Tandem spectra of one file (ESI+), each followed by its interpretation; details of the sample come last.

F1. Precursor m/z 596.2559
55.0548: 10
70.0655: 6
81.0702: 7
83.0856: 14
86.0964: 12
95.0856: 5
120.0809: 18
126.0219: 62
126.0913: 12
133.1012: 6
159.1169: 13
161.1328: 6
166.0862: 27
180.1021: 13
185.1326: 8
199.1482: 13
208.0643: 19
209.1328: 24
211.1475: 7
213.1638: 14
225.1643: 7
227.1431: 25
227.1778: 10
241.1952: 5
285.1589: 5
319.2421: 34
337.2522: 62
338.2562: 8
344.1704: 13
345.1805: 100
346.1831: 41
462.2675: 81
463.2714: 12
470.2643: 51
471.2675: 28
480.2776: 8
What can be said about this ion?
[M+H]+ of C26H45NO10S2; a weak lead is 3-Sulfocholyltaurine, CC(CCC(=O)NCCS(=O)(=O)O)C1CCC2C3C(O)CC4CC(OS(=O)(=O)O)CCC4(C)C3CC(O)C12C or something close to it. Elutes at 4.0 min.
Structure candidates for C26H45NO10S2 [M+H]+, most likely first: 3-Sulfocholyltaurine, CC(CCC(=O)NCCS(=O)(=O)O)C1CCC2C3C(O)CC4CC(OS(=O)(=O)O)CCC4(C)C3CC(O)C12C, p=14% | CC(CCC(=O)NCCS(=O)(=O)O)C1CCC2C3C(OS(=O)(=O)O)CC4CC(O)CCC4(C)C3CC(O)C12C, p=6% | CC(CCC(=O)NCCS(=O)(=O)O)C1CCC2C3C(OS(=O)(=O)O)C(O)C4CC(O)CCC4(C)C3CCC12C, p=3% | other, p=77%
Fragment ions: 337.2522 C24H33O+ | 319.2421 C24H31+ | 241.1952 C18H25+ | 227.1431 C16H19O+ | 225.1643 C17H21+ | 213.1638 C16H21+ | 211.1475 C16H19+ | 209.1328 C16H17+ | 208.0643 C7H14NO4S+ | 199.1482 C15H19+ | 185.1326 C14H17+ | 180.1021 C10H14NO2+ | 166.0862 C9H12NO2+ | 161.1328 C12H17+ | 159.1169 C12H15+ | 133.1012 C10H13+ | 126.0913 C7H12NO+ | 126.0219 C2H8NO3S+ | 120.0809 C8H10N+ | 95.0856 C7H11+ | 86.0964 C5H12N+ | 83.0856 C6H11+ | 81.0702 C6H9+ | 70.0655 C4H8N+ | 55.0548 C4H7+

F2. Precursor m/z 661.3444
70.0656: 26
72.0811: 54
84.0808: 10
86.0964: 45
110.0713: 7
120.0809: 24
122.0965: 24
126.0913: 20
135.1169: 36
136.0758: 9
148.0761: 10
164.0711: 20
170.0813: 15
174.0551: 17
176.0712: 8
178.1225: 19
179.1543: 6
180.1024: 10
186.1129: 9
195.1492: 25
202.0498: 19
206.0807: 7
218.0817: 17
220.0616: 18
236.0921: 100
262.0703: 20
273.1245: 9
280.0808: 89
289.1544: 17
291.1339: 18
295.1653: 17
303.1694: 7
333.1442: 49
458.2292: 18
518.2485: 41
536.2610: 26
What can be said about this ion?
Fragments with one fitting formula: 136.0758 C8H10NO+, 135.1169 C10H15+, 122.0965 C8H12N+, 120.0809 C8H10N+, 110.0713 C5H8N3+, 86.0964 C5H12N+, 84.0808 C5H10N+, 72.0811 C4H10N+, 70.0656 C4H8N+. Formula: undetermined. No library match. Elutes at 4.0 min.

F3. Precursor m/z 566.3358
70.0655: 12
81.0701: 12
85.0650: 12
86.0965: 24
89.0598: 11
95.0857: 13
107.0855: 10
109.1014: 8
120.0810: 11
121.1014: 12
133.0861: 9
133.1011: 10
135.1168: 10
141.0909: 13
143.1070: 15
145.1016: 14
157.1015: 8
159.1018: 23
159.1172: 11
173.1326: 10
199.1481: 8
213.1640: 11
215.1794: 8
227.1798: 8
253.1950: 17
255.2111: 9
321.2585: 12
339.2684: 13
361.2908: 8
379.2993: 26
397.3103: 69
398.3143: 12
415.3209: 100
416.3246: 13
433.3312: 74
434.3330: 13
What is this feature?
Tentative composition C27H52NO9S+. Elutes at 4.0 min.

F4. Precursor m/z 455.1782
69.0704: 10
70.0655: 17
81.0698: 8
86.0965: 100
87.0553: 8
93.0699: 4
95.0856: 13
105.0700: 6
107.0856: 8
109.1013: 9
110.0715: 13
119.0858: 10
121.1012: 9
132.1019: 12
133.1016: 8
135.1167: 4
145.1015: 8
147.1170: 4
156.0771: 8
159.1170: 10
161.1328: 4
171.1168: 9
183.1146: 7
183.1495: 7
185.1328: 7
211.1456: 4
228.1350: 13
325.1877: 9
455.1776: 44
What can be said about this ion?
Fragments with one fitting formula: 171.1168 C13H15+, 159.1170 C12H15+, 145.1015 C11H13+, 133.1016 C10H13+, 121.1012 C9H13+, 119.0858 C9H11+, 109.1013 C8H13+, 107.0856 C8H11+, 105.0700 C8H9+, 95.0856 C7H11+, 87.0553 C3H7N2O+, 86.0965 C5H12N+, 81.0698 C6H9+, 70.0655 C4H8N+, 69.0704 C5H9+. Candidate ion formulas, none certain: C19H27N4O9+ (100% of fragment height). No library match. Elutes at 4.0 min.

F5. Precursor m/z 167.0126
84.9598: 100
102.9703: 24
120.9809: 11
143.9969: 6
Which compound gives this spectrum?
Likely inorganic or metal-containing ion. Elutes at 4.0 min.

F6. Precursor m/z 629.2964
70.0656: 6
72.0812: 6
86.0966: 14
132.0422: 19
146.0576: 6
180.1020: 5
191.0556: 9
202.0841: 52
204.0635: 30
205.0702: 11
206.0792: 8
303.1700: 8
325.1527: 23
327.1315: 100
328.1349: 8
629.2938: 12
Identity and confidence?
Likely formula C33H42N4O7 ([M+Na]+, ion C33H42N4NaO7+). Class: Tetrapyrroles and derivatives. Elutes at 4.0 min.
Fragment ions: 629.2938 precursor | 303.1700 C17H23N2O3+ | 206.0792 C9H13NNaO3+ | 204.0635 C9H11NNaO3+ | 202.0841 C10H13NNaO2+ | 180.1020 C10H14NO2+ | 146.0576 C7H9NNaO+ | 132.0422 C6H7NNaO+ | 86.0966 C5H12N+ | 72.0812 C4H10N+ | 70.0656 C4H8N+

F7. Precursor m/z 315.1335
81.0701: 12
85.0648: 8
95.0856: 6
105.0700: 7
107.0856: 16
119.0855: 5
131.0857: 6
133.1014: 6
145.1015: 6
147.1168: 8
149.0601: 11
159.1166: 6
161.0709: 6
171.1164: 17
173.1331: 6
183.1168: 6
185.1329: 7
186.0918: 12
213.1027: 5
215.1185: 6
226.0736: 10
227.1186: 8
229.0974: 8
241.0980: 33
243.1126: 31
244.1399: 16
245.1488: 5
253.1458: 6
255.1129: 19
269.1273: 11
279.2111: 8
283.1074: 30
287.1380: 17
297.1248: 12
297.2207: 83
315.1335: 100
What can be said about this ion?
Likely formula C17H18N2O4 ([M+H]+, ion C17H19N2O4+). A better scan would help confirm this. Elutes at 4.1 min.
Fragment ions: 315.1335 precursor | 297.1248 C17H17N2O3+ | 287.1380 C16H19N2O3+ | 283.1074 C16H15N2O3+ | 269.1273 C16H17N2O2+ | 255.1129 C15H15N2O2+ | 243.1126 C14H15N2O2+ | 241.0980 C14H13N2O2+ | 229.0974 C13H13N2O2+ | 227.1186 C14H15N2O+ | 226.0736 C13H10N2O2+• | 215.1185 C13H15N2O+ | 213.1027 C13H13N2O+ | 186.0918 C12H12NO+ | 185.1329 C14H17+ | 183.1168 C14H15+ | 173.1331 C13H17+ | 171.1164 C13H15+ | 161.0709 C9H9N2O+ | 159.1166 C12H15+ | 149.0601 C9H9O2+ | 147.1168 C11H15+ | 145.1015 C11H13+ | 133.1014 C10H13+ | 131.0857 C10H11+ | 119.0855 C9H11+ | 107.0856 C8H11+ | 105.0700 C8H9+ | 95.0856 C7H11+ | 85.0648 C5H9O+ | 81.0701 C6H9+

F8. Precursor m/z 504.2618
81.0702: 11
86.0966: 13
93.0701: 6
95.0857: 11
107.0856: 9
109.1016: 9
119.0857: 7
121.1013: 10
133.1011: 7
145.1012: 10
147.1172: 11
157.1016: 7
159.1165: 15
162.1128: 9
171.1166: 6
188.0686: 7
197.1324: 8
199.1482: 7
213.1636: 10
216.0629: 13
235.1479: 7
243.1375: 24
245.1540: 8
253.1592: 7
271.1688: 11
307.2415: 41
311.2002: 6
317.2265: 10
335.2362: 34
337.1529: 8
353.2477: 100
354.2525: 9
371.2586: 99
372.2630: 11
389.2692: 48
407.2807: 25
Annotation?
Likely formula C24H38O8S ([M+NH4]+, ion C24H42NO8S+). Elutes at 4.1 min.

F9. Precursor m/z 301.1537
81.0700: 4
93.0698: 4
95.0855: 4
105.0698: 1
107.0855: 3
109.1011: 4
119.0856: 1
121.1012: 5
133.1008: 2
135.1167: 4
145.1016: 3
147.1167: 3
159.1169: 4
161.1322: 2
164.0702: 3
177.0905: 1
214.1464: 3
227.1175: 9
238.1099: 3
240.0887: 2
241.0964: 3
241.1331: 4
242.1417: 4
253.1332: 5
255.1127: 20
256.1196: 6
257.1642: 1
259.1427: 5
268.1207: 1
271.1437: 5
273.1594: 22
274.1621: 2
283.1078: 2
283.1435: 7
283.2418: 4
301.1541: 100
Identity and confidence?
Mass differences fit H2O to 283.1435, CO to 273.1594, CH2O to 271.1437, C2H6O to 255.1127. Candidate ion formulas, none certain: C17H21N2O3+ (91% of fragment height). The first would be C17H20N2O3 as [M+H]+. Assuming C17H21N2O3+: main product ions: 283.1435 C17H19N2O2+, 273.1594 C16H21N2O2+, 271.1437 C16H19N2O2+, 257.1642 C16H21N2O+, 255.1127 C15H15N2O2+, 253.1332 C16H17N2O+, 241.1331 C15H17N2O+, 241.0964 C14H13N2O2+, 227.1175 C14H15N2O+, 177.0905 C11H13O2+, 164.0702 C9H10NO2+, 161.1322 C12H17+, 159.1169 C12H15+, 147.1167 C11H15+, 145.1016 C11H13+, 135.1167 C10H15+, 133.1008 C10H13+, 121.1012 C9H13+, 119.0856 C9H11+, 109.1011 C8H13+, 107.0855 C8H11+, 105.0698 C8H9+, 95.0855 C7H11+, 93.0698 C7H9+, 81.0700 C6H9+. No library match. Elutes at 4.1 min.

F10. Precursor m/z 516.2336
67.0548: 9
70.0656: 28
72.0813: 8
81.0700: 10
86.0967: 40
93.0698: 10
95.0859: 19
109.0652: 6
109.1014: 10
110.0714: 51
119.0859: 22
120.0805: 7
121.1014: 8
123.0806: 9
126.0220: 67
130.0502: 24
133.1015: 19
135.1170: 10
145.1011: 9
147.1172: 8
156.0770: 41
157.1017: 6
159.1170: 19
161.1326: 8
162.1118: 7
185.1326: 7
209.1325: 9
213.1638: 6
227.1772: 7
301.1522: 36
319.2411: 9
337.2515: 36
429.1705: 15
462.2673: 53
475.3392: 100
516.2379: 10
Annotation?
Fragments with one fitting formula: 161.1326 C12H17+, 159.1170 C12H15+, 157.1017 C12H13+, 147.1172 C11H15+, 145.1011 C11H13+, 135.1170 C10H15+, 133.1015 C10H13+, 130.0502 C5H8NO3+, 123.0806 C8H11O+, 121.1014 C9H13+, 120.0805 C8H10N+, 119.0859 C9H11+, 109.1014 C8H13+, 109.0652 C7H9O+, 95.0859 C7H11+, 93.0698 C7H9+, 86.0967 C5H12N+, 81.0700 C6H9+, 72.0813 C4H10N+, 70.0656 C4H8N+, 67.0548 C5H7+. Formula: undetermined. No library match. Elutes at 4.1 min.

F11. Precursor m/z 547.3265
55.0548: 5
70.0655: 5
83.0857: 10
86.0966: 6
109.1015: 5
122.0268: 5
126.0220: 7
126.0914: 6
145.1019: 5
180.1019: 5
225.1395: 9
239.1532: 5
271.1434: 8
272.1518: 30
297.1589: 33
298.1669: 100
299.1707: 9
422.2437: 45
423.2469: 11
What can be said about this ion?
Fragments with one fitting formula: 86.0966 C5H12N+, 83.0857 C6H11+, 55.0548 C4H7+. Formula: undetermined. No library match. Elutes at 4.1 min.

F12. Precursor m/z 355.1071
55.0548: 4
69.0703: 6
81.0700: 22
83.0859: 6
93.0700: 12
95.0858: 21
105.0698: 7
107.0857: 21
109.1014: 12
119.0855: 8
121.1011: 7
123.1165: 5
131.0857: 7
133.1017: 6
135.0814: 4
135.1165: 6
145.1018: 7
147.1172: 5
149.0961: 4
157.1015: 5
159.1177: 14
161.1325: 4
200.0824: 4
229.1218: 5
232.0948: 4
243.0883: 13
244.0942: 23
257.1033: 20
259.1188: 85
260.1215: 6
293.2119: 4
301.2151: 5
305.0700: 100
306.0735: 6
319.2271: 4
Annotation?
Likely formula C14H18N4O5S ([M+H]+, ion C14H19N4O5S+). Elutes at 4.1 min.
Fragment ions: 305.0700 C13H13N4O3S+ | 259.1188 C13H15N4O2+ | 257.1033 C13H13N4O2+ | 244.0942 C9H14N3O5+ | 243.0883 C12H11N4O2+ | 200.0824 C11H10N3O+ | 161.1325 C12H17+ | 159.1177 C12H15+ | 157.1015 C12H13+ | 149.0961 C10H13O+ | 147.1172 C11H15+ | 145.1018 C11H13+ | 135.1165 C10H15+ | 135.0814 C9H11O+ | 133.1017 C10H13+ | 131.0857 C10H11+ | 123.1165 C9H15+ | 121.1011 C9H13+ | 119.0855 C9H11+ | 109.1014 C8H13+ | 107.0857 C8H11+ | 105.0698 C8H9+ | 95.0858 C7H11+ | 93.0700 C7H9+ | 83.0859 C6H11+ | 81.0700 C6H9+ | 69.0703 C5H9+ | 55.0548 C4H7+

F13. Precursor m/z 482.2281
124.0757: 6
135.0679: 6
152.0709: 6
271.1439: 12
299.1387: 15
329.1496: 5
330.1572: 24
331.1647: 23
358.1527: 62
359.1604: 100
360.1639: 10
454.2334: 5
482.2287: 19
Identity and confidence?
Likely formula C26H31N3O6 ([M+H]+, ion C26H32N3O6+). Elutes at 4.1 min.
Fragment ions: 482.2287 precursor | 454.2334 C25H32N3O5+ | 359.1604 C19H23N2O5+ | 358.1527 C19H22N2O5+• | 331.1647 C18H23N2O4+ | 330.1572 C18H22N2O4+• | 329.1496 C18H21N2O4+ | 299.1387 C17H19N2O3+ | 271.1439 C16H19N2O2+ | 152.0709 C8H10NO2+ | 124.0757 C7H10NO+

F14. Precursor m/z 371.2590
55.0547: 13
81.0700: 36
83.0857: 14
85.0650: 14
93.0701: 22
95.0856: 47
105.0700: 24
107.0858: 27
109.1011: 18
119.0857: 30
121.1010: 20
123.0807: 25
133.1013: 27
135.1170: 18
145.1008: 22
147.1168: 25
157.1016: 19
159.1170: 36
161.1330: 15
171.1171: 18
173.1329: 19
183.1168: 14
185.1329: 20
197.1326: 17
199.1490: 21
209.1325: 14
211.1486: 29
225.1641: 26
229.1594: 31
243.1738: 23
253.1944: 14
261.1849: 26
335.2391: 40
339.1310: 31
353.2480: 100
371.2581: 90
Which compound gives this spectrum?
Mass differences fit H2O to 353.2480, 2 H2O to 335.2391. Fragments with one fitting formula: 173.1329 C13H17+, 171.1171 C13H15+, 161.1330 C12H17+, 159.1170 C12H15+, 157.1016 C12H13+, 147.1168 C11H15+, 145.1008 C11H13+, 135.1170 C10H15+, 133.1013 C10H13+, 123.0807 C8H11O+, 121.1010 C9H13+, 119.0857 C9H11+, 109.1011 C8H13+, 107.0858 C8H11+, 105.0700 C8H9+, 95.0856 C7H11+, 93.0701 C7H9+, 85.0650 C5H9O+, 83.0857 C6H11+, 81.0700 C6H9+, 55.0547 C4H7+. Formula: undetermined. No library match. Elutes at 4.1 min.

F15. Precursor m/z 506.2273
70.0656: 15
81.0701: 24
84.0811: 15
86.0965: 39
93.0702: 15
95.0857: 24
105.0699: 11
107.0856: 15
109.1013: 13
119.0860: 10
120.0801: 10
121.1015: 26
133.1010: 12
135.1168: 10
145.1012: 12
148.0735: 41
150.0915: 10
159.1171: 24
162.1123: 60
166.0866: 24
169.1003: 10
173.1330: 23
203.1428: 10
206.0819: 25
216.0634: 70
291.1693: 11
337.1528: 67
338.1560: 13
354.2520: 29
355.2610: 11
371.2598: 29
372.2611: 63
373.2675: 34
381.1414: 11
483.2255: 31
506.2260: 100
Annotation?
Tentative composition C26H33N3NaO6+. A better scan would help confirm this. Elutes at 4.1 min.
Fragment ions: 506.2260 precursor | 381.1414 C19H22N2NaO5+ | 337.1528 C18H22N2NaO3+ | 216.0634 C10H11NNaO3+ | 206.0819 C11H12NO3+ | 203.1428 C14H19O+ | 173.1330 C13H17+ | 166.0866 C9H12NO2+ | 162.1123 C7H16NO3+ | 159.1171 C12H15+ | 150.0915 C9H12NO+ | 148.0735 C7H11NNaO+ | 145.1012 C11H13+ | 135.1168 C10H15+ | 133.1010 C10H13+ | 121.1015 C9H13+ | 120.0801 C8H10N+ | 119.0860 C9H11+ | 109.1013 C8H13+ | 107.0856 C8H11+ | 105.0699 C8H9+ | 95.0857 C7H11+ | 93.0702 C7H9+ | 86.0965 C5H12N+ | 84.0811 C5H10N+ | 81.0701 C6H9+ | 70.0656 C4H8N+
